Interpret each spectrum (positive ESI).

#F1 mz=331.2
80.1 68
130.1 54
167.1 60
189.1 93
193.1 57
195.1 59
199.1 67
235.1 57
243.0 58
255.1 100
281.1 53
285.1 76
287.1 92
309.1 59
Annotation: Best ion formula, uncertain: C19H23O5+. Retention 2.9 min.

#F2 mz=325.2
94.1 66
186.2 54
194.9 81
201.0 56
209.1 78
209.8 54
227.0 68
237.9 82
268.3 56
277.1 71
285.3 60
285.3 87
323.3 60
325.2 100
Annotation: Ion formula C17H34NaO4+; adduct and structure open. This ion alone may not settle the call. Retention 6.7 min.

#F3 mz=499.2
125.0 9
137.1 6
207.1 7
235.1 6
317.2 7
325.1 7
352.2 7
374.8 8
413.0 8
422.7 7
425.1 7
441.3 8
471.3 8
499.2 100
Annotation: Best ion formula, uncertain: C25H32NaO9+. The call may need more than this one scan. Retention 3.3 min.

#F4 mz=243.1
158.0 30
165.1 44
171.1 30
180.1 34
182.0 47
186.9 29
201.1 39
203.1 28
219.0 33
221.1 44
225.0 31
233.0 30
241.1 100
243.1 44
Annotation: Best ion formula, uncertain: C11H19N2O4+. This scan alone may not settle the call. Retention 2.4 min.

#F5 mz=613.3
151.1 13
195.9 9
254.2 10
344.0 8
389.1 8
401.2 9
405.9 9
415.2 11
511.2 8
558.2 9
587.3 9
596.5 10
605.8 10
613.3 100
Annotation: Best ion formula, uncertain: C26H54NaO14+. This ion alone may not settle the call. Retention 3.0 min.

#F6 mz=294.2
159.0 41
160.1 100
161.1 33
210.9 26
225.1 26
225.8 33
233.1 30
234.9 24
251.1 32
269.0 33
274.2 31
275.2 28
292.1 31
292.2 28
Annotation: Best ion formula, uncertain: C14H33N2O4+. The selected precursor is its M+1 isotope peak. Retention 6.1 min.

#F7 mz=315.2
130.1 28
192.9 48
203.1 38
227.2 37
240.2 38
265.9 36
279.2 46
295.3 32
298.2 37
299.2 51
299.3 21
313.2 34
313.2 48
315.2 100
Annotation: Best ion formula, uncertain: C14H32N2NaO4+. This ion alone may not settle the call. Retention 5.1 min.

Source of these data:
Organism listed for the study: Homo sapiens
Instrument: maXis
Title: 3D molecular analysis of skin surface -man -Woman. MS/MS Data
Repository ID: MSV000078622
